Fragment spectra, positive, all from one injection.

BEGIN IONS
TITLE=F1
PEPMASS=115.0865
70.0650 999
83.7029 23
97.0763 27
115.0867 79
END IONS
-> The ion is C5H11N2O+. Class: Carboxylic acids and derivatives. Estimated probability 1.00. Eluted at 15.1 min. Collision energy 50.
Candidates, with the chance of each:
- 14% 3-aminopiperidin-2-one, NC1CCCNC1=O as [M+H]+
- 14% Ornithine, NCCCC(N)C(=O)O as [M+H-H2O]+
- 7% prolinamide, NC(=O)C1CCCN1 as [M+H]+
- 65% something else
Peak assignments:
- m/z 115.0867 precursor
- m/z 70.0650 C4H8N+ (loss of CH3NO)

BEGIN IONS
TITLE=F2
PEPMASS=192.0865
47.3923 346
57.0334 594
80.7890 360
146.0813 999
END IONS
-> The ion is C7H14NO5+. Estimated probability 0.99. Eluted at 15.1 min. Collision energy 50.
Peak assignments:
- m/z 146.0813 C6H12NO3+ (loss of CH2O2)
- m/z 57.0334 C3H5O+

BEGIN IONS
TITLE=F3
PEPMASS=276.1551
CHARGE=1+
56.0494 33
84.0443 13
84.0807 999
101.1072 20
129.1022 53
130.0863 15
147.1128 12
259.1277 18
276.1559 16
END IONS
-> Tentatively lysylglutamic acid, NCCCCC(N)C(=O)NC(CCC(=O)O)C(=O)O or a related isomer (C11H21N3O5, [M+H]+). Class: Carboxylic acids and derivatives. Estimated probability 0.54. Eluted at 15.2 min. Collision energy 50.
Candidates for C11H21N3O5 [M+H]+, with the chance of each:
- 54% lysylglutamic acid, NCCCCC(N)C(=O)NC(CCC(=O)O)C(=O)O
- 3% gamma-Glutamyllysine, NCCCCC(NC(=O)CCC(N)C(=O)O)C(=O)O
- 43% something else
Peak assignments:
- m/z 276.1559 precursor
- m/z 129.1022 C6H13N2O+
- m/z 84.0807 C5H10N+

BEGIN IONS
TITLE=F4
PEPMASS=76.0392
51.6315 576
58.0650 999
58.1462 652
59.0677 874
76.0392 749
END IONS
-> Ion formula probably C2H6NO2+. Much of the strong signal is not assigned to this ion. Eluted at 15.1 min. Collision energy 50.

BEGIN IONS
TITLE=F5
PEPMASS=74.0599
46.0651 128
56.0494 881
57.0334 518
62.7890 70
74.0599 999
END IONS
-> C3H8NO+; most likely C3H7NO as [M+H]+. No structure assigned. Estimated probability 0.89. Eluted at 15.2 min. Collision energy 50.
Candidates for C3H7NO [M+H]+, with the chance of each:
- 39% Aminoacetone, CC(=O)CN
- 9% Propanamide, CCC(N)=O
- 3% 2-aminoprop-2-en-1-ol, C=C(N)CO
- 49% something else
Peak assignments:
- m/z 74.0599 precursor
- m/z 57.0334 C3H5O+ (loss of NH3)
- m/z 56.0494 C3H6N+ (loss of H2O)
- m/z 46.0651 C2H8N+ (loss of CO)

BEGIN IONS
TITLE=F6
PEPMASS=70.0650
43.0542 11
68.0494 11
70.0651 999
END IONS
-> The ion is C4H8N+. Eluted at 15.2 min. Collision energy 50.

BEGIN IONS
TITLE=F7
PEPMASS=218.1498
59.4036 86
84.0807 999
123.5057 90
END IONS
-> The ion is C9H20N3O3+. This scan alone may not settle the call. Estimated probability 0.97. Eluted at 15.2 min. Collision energy 50.
Peak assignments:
- m/z 84.0807 C5H10N+

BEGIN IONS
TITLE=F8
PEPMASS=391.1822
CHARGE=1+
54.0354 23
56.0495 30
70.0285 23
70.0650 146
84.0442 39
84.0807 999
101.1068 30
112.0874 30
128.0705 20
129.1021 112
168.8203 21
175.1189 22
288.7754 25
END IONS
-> Tentatively Lys-Glu-Asp, NCCCCC(N)C(=O)NC(CCC(=O)O)C(=O)NC(CC(=O)O)C(=O)O or a related isomer (C15H26N4O8, [M+H]+). Estimated probability 0.51. Eluted at 15.2 min. Collision energy 50.
Candidates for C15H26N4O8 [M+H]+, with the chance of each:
- 14% Lys-Asp-Glu, NCCCCC(N)C(=O)NC(CC(=O)O)C(=O)NC(CCC(=O)O)C(=O)O
- 6% Lys-Glu-Asp, NCCCCC(N)C(=O)NC(CCC(=O)O)C(=O)NC(CC(=O)O)C(=O)O
- 80% something else
Peak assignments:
- m/z 129.1021 C6H13N2O+
- m/z 84.0807 C5H10N+
- m/z 70.0650 C4H8N+

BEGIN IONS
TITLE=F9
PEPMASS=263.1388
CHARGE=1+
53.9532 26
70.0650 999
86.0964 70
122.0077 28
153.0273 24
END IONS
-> C14H19N2O3+; most likely C14H18N2O3 as [M+H]+. No structure assigned. Estimated probability 0.82. Eluted at 15.2 min. Collision energy 50.
Peak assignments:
- m/z 86.0964 C5H12N+
- m/z 70.0650 C4H8N+

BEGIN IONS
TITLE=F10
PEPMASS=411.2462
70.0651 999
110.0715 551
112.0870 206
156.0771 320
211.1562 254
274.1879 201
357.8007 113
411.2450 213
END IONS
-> Tentatively CC(C)C(NC(=O)C(N)CCCN=C(N)N)C(=O)NC(Cc1cnc[nH]1)C(=O)O or a related isomer (C17H30N8O4, [M+H]+). Estimated probability 0.67. Eluted at 15.2 min. Collision energy 50.
Candidates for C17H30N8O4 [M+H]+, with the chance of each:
- 67% CC(C)C(NC(=O)C(N)CCCN=C(N)N)C(=O)NC(Cc1cnc[nH]1)C(=O)O
- 33% something else
Peak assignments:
- m/z 411.2450 precursor
- m/z 274.1879 C11H24N5O3+
- m/z 156.0771 C6H10N3O2+
- m/z 112.0870 C5H10N3+
- m/z 110.0715 C5H8N3+
- m/z 70.0651 C4H8N+

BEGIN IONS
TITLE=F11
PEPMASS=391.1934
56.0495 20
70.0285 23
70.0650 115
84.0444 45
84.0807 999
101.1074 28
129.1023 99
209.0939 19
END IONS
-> Ion formula probably C14H27N6O7+. Estimated probability 0.50. The spectrum may be mixed. Eluted at 15.2 min. Collision energy 50.
Peak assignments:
- m/z 129.1023 C6H13N2O+
- m/z 84.0807 C5H10N+
- m/z 84.0444 C4H6NO+
- m/z 70.0650 C4H8N+

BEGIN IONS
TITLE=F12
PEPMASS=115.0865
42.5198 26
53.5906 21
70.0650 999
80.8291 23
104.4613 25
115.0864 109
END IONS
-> C5H11N2O+; most likely C5H10N2O as [M+H]+. No structure assigned. This scan alone may not settle the call. Estimated probability 0.78. Eluted at 15.2 min. Collision energy 50.
Candidates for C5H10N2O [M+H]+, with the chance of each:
- 29% prolinamide, NC(=O)C1CCCN1
- 3% 3-aminopiperidin-2-one, NC1CCCNC1=O
- 68% something else
Peak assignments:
- m/z 115.0864 precursor
- m/z 70.0650 C4H8N+ (loss of CH3NO)

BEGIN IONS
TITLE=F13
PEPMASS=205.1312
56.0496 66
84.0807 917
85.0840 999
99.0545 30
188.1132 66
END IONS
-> Low-mass fragments fit 84.0807 C5H10N+, 56.0496 C3H6N+. Commonly read as 84.0807 (lysine or pipecolate immonium), though other structures fit. No formula scored well. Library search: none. The spectrum may be mixed. Eluted at 15.2 min. Collision energy 50.

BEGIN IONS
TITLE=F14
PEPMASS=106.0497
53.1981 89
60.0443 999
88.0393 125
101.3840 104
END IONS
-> C3H8NO3+; most likely C3H7NO3 as [M+H]+. No structure assigned. Estimated probability 1.00. Eluted at 15.1 min. Collision energy 50.
Candidates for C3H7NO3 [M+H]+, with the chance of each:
- 46% SERINE, NC(CO)C(=O)O
- 54% something else
Peak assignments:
- m/z 88.0393 C3H6NO2+ (loss of H2O)
- m/z 60.0443 C2H6NO+ (loss of CH2O2)

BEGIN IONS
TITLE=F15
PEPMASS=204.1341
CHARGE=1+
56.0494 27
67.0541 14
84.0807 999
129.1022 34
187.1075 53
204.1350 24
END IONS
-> Tentatively lysylglycine, NCCCCC(N)C(=O)NCC(=O)O or a related isomer (C8H17N3O3, [M+H]+). Estimated probability 0.67. Eluted at 15.1 min. Collision energy 50.
Candidates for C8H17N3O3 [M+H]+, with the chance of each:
- 67% lysylglycine, NCCCCC(N)C(=O)NCC(=O)O
- 33% something else
Peak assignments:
- m/z 204.1350 precursor
- m/z 187.1075 C8H15N2O3+ (loss of NH3)
- m/z 84.0807 C5H10N+

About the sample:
Source: Escherichia coli
Acquired on: Thermo Orbitrap Exploris 240
Run details: material: culture supernatant; strain: clinical isolate; time: 2 h; treatment: untreated growth control; sample source: E coli bacteria medium supernatant; timepoint: 2h
Study: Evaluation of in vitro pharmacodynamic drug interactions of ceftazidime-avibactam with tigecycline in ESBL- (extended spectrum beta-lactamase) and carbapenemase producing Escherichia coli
